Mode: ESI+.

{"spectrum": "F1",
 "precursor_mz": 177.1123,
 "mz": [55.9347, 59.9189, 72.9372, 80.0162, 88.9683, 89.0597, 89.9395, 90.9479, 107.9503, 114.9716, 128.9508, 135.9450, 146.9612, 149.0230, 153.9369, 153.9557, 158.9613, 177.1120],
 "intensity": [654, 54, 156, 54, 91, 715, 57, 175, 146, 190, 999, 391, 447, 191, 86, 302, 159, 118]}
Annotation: The ion is C8H17O4+. Much of the strong signal is not assigned to this ion. RT = 2.6 min

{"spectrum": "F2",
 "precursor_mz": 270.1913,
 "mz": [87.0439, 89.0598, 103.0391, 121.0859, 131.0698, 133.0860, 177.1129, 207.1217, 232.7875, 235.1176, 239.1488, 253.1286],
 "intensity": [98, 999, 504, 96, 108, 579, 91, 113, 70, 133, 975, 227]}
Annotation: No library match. No formula scored well. Mass differences fit CH5N to 239.1488. Low-mass fragments fit 121.0859 C5H13O3+. RT = 3.2 min

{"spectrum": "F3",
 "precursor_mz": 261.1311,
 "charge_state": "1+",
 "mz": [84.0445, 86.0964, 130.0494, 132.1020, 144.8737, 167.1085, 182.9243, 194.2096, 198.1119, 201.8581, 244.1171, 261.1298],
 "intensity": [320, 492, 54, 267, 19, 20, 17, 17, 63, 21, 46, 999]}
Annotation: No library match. No formula scored well. Low-mass fragments fit 132.1020 C6H14NO2+, 86.0964 C5H12N+, 84.0445 C4H6NO+. Commonly read as 86.0964 (leucine or isoleucine immonium), 84.0445 (glutamate or glutamine fragment), though other structures fit. RT = 3.2 min

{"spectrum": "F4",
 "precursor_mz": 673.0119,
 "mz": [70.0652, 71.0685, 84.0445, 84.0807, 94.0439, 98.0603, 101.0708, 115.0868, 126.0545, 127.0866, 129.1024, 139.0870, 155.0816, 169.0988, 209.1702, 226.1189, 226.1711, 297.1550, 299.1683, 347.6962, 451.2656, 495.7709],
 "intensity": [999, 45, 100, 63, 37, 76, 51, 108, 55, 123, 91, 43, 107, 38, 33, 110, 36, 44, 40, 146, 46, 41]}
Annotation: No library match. No formula scored well. Low-mass fragments fit 155.0816 C7H11N2O2+, 129.1024 C6H13N2O+, 127.0866 C6H11N2O+, 115.0868 C5H11N2O+, 101.0708 C4H9N2O+, 98.0603 C5H8NO+, 84.0807 C5H10N+, 84.0445 C4H6NO+, 70.0652 C4H8N+. Commonly read as 70.0652 (proline immonium), though other structures fit. RT = 3.3 min

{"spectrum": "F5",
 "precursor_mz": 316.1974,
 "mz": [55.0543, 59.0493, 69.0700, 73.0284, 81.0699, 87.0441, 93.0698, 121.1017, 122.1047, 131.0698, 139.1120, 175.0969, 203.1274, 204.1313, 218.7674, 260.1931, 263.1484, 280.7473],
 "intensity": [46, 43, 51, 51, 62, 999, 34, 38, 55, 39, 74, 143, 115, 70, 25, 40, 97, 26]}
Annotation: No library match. No formula scored well. Low-mass fragments fit 87.0441 C4H7O2+, 81.0699 C6H9+, 73.0284 C3H5O2+, 69.0700 C5H9+. RT = 3.3 min

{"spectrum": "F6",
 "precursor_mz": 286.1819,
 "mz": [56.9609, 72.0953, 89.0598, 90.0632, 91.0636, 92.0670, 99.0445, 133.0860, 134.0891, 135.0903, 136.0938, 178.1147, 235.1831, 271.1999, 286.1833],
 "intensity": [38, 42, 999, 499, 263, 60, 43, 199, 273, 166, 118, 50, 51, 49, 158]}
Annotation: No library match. No formula scored well. Low-mass fragments fit 89.0598 C4H9O2+. Commonly read as 89.0598 (polyethylene glycol unit), though other structures fit. RT = 3.5 min

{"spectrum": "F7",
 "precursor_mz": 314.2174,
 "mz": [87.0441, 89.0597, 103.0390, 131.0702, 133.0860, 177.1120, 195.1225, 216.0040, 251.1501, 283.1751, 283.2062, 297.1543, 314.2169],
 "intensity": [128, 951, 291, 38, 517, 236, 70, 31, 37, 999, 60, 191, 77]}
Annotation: Likely formula C13H28O7 ([M+NH4]+, ion C13H32NO7+). RT = 3.5 min.
Structure candidates for C13H28O7 [M+NH4]+, most likely first: 0.46 hexaethylene glycol monomethyl ether, COCCOCCOCCOCCOCCOCCO; 0.54 not listed
Assigned peaks: 87.0441 C4H7O2+; 89.0597 C4H9O2+; 103.0390 C4H7O3+; 133.0860 C6H13O3+; 195.1225 C8H19O5+; 283.1751 C12H27O7+ (loss of CH5N); 314.2169 C13H32NO7+ precursor

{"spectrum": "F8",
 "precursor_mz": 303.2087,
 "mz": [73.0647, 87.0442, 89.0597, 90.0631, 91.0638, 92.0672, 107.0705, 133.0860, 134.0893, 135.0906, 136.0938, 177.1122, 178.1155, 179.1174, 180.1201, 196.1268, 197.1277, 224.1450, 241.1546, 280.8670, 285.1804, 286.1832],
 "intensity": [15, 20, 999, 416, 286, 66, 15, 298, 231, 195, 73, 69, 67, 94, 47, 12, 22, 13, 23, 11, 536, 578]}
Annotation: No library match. No formula scored well. Low-mass fragments fit 89.0597 C4H9O2+. Commonly read as 89.0597 (polyethylene glycol unit), though other structures fit. RT = 3.5 min

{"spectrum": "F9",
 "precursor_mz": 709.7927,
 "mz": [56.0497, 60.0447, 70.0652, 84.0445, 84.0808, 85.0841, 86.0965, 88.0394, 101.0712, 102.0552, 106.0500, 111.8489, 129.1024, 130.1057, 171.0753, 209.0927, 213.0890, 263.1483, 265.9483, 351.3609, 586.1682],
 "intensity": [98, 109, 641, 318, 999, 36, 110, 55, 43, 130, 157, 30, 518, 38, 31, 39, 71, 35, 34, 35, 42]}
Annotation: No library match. No formula scored well. Low-mass fragments fit 129.1024 C6H13N2O+, 106.0500 C3H8NO3+, 102.0552 C4H8NO2+, 88.0394 C3H6NO2+, 86.0965 C5H12N+, 84.0808 C5H10N+, 84.0445 C4H6NO+, 70.0652 C4H8N+, 60.0447 C2H6NO+, 56.0497 C3H6N+. Commonly read as 84.0808 (lysine or pipecolate immonium), 84.0445 (glutamate or glutamine fragment), 70.0652 (proline immonium), though other structures fit. RT = 3.5 min

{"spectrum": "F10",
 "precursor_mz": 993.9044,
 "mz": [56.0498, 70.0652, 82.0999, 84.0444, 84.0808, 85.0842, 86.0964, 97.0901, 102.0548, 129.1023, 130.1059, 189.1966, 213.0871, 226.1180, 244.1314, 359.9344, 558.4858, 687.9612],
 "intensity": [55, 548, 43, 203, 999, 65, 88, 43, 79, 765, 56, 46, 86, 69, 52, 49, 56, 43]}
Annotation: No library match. No formula scored well. Low-mass fragments fit 129.1023 C6H13N2O+, 102.0548 C4H8NO2+, 86.0964 C5H12N+, 84.0808 C5H10N+, 84.0444 C4H6NO+, 70.0652 C4H8N+, 56.0498 C3H6N+. Commonly read as 84.0808 (lysine or pipecolate immonium), 84.0444 (glutamate or glutamine fragment), 70.0652 (proline immonium), though other structures fit. RT = 3.5 min

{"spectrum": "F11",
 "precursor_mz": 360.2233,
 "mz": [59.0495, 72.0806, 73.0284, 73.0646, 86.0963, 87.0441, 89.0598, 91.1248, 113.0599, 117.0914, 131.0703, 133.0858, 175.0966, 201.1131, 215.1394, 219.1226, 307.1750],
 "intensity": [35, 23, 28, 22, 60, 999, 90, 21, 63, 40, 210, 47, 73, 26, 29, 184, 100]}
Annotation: Best ion formula, uncertain: C14H34NO9+. RT = 3.5 min.
Assigned peaks: 87.0441 C4H7O2+; 89.0598 C4H9O2+; 113.0599 C6H9O2+; 131.0703 C6H11O3+; 133.0858 C6H13O3+; 175.0966 C8H15O4+; 307.1750 C14H27O7+ (loss of 2 H2O + NH3)

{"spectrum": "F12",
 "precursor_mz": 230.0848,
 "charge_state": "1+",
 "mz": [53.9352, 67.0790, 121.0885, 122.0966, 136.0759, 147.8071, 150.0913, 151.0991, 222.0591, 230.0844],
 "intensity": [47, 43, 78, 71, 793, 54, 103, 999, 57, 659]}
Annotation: Tentatively 4-methoxy-3,5-dimethyl-2-(methylsulfonylmethyl)pyridine, COc1c(C)cnc(CS(C)(=O)=O)c1C (C10H15NO3S, [M+H]+). RT = 3.6 min.
Structure candidates for C10H15NO3S [M+H]+, most likely first: 0.66 4-methoxy-3,5-dimethyl-2-(methylsulfonylmethyl)pyridine, COc1c(C)cnc(CS(C)(=O)=O)c1C; 0.34 not listed
Assigned peaks: 122.0966 C8H12N+; 136.0759 C8H10NO+ (loss of C2H6O2S); 150.0913 C9H12NO+ (loss of CH4O2S); 151.0991 C9H13NO+•; 230.0844 C10H16NO3S+ precursor

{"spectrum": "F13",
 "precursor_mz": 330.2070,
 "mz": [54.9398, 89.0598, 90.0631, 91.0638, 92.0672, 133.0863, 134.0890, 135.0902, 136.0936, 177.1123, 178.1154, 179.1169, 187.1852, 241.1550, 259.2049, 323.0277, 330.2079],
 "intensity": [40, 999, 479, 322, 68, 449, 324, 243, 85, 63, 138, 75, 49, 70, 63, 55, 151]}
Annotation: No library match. No formula scored well. Low-mass fragments fit 133.0863 C6H13O3+, 89.0598 C4H9O2+. Commonly read as 133.0863 (polyethylene glycol unit), 89.0598 (polyethylene glycol unit), though other structures fit. RT = 3.7 min

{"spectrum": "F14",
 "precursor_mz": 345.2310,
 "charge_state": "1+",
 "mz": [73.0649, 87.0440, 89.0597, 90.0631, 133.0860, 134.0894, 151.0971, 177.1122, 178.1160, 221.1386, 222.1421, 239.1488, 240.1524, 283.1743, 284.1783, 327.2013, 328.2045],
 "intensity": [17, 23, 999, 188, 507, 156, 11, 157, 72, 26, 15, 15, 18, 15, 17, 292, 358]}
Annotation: Likely heptaethylene glycol, OCCOCCOCCOCCOCCOCCOCCO (C14H30O8, [M+NH4]+). The selected precursor is its M+1 isotope peak. RT = 3.7 min

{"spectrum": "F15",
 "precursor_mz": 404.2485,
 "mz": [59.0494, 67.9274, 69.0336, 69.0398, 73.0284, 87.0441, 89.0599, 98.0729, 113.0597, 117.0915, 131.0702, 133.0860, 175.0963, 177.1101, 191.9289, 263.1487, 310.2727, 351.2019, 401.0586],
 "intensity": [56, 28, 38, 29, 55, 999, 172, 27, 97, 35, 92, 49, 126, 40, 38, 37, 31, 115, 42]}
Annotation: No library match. No formula scored well. Low-mass fragments fit 131.0702 C6H11O3+, 113.0597 C6H9O2+, 89.0599 C4H9O2+, 87.0441 C4H7O2+, 73.0284 C3H5O2+, 59.0494 C3H7O+. Commonly read as 89.0599 (polyethylene glycol unit), though other structures fit. RT = 3.7 min

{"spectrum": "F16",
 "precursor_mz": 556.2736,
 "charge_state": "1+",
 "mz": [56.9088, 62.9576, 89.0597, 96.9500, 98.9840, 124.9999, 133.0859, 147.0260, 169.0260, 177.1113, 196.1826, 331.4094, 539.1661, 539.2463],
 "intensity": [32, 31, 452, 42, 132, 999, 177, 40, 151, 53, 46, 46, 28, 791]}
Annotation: Likely formula C20H43O14P ([M+NH4]+, ion C20H47NO14P+). Class: Organic phosphoric acids and derivatives. RT = 3.8 min.
Structure candidates for C20H43O14P [M+NH4]+, most likely first: 0.14 O=P(O)(O)OCCOCCOCCOCCOCCOCCOCCOCCOCCOCCO (in silico); 0.05 O=P(O)(OCCOCCOCCOCCOCCO)OCCOCCOCCOCCOCCO (in silico); 0.81 not listed
Assigned peaks: 89.0597 C4H9O2+; 98.9840 H4O4P+; 124.9999 C2H6O4P+; 133.0859 C6H13O3+; 169.0260 C4H10O5P+; 177.1113 C8H17O4+; 539.2463 C20H44O14P+ (loss of NH3)

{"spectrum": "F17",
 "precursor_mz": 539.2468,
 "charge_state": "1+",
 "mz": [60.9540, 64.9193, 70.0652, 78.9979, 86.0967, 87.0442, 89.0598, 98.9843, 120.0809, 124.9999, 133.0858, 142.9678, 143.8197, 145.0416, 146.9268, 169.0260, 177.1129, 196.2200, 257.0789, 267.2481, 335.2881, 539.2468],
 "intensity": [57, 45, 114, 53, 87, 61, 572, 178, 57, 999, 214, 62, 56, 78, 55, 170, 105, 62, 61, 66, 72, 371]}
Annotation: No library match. No formula scored well. Low-mass fragments fit 133.0858 C6H13O3+, 120.0809 C8H10N+, 89.0598 C4H9O2+, 87.0442 C4H7O2+, 86.0967 C5H12N+, 70.0652 C4H8N+. Commonly read as 133.0858 (polyethylene glycol unit), 89.0598 (polyethylene glycol unit), though other structures fit. RT = 3.8 min

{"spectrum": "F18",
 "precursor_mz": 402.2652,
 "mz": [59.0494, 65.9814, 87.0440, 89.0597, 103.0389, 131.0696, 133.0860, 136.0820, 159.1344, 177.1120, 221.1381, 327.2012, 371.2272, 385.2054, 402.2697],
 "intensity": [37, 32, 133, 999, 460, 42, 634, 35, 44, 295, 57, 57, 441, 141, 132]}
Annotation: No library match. No formula scored well. Low-mass fragments fit 133.0860 C6H13O3+, 103.0389 C4H7O3+, 89.0597 C4H9O2+, 87.0440 C4H7O2+. Commonly read as 133.0860 (polyethylene glycol unit), 89.0597 (polyethylene glycol unit), though other structures fit. RT = 3.8 min

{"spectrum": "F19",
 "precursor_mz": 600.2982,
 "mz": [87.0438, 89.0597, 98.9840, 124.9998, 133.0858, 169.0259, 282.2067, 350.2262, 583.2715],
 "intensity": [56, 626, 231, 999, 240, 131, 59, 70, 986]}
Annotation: Likely formula C22H47O15P ([M+NH4]+, ion C22H51NO15P+). RT = 3.9 min.
Structure candidates for C22H47O15P [M+NH4]+, most likely first: 0.20 O=P(O)(O)OCCOCCOCCOCCOCCOCCOCCOCCOCCOCCOCCO (in silico); 0.80 not listed
Assigned peaks: 87.0438 C4H7O2+; 89.0597 C4H9O2+; 98.9840 H4O4P+; 124.9998 C2H6O4P+; 133.0858 C6H13O3+; 169.0259 C4H10O5P+; 282.2067 C16H28NO3+; 583.2715 C22H48O15P+ (loss of NH3)

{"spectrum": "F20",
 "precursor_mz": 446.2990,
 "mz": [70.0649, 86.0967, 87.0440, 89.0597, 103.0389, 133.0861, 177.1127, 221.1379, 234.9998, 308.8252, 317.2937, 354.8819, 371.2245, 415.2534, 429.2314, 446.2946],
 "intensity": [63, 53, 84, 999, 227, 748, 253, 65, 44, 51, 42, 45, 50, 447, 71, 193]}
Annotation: Likely formula C19H40O10 ([M+NH4]+, ion C19H44NO10+). RT = 3.9 min.
Structure candidates for C19H40O10 [M+NH4]+, most likely first: 0.46 nonaethylene glycol monomethyl ether, COCCOCCOCCOCCOCCOCCOCCOCCOCCO; 0.54 not listed
Assigned peaks: 87.0440 C4H7O2+; 89.0597 C4H9O2+; 103.0389 C4H7O3+; 133.0861 C6H13O3+; 177.1127 C8H17O4+; 221.1379 C10H21O5+; 415.2534 C18H39O10+ (loss of CH5N); 446.2946 C19H44NO10+ precursor

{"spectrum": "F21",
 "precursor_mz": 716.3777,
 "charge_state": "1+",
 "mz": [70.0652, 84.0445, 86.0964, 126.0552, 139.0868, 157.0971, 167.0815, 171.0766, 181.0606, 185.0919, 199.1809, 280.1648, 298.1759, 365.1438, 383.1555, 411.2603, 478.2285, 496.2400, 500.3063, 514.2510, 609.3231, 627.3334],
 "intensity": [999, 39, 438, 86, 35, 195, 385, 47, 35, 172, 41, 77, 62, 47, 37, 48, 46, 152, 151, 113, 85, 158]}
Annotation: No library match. No formula scored well. Low-mass fragments fit 167.0815 C8H11N2O2+, 157.0971 C7H13N2O2+, 126.0552 C6H8NO2+, 86.0964 C5H12N+, 70.0652 C4H8N+. Commonly read as 86.0964 (leucine or isoleucine immonium), 70.0652 (proline immonium), though other structures fit. RT = 4.0 min

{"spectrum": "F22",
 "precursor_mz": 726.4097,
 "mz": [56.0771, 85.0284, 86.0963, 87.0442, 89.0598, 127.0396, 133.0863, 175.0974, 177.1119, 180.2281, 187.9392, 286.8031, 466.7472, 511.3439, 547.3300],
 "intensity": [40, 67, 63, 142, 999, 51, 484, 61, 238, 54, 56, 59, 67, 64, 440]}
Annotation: Likely formula C30H60O18 ([M+NH4]+, ion C30H64NO18+). Class: Organooxygen compounds. RT = 4.1 min.
Structure candidates for C30H60O18 [M+NH4]+, most likely first: 0.18 OCCOCCOCCOCCOCCOCCOCCOCCOCCOCCOCCOCCOC1OC(CO)C(O)C(O)C1O (in silico); 0.82 not listed
Assigned peaks: 85.0284 C4H5O2+; 87.0442 C4H7O2+; 89.0598 C4H9O2+; 127.0396 C6H7O3+; 133.0863 C6H13O3+; 175.0974 C8H15O4+; 177.1119 C8H17O4+

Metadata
Source: Homo sapiens
Instrument: Q Exactive
Treatment: after Trikafta
Clinical group: cystic fibrosis
Title: Metabolome Dynamics after Trikafta Administration in Cystic Fibrosis
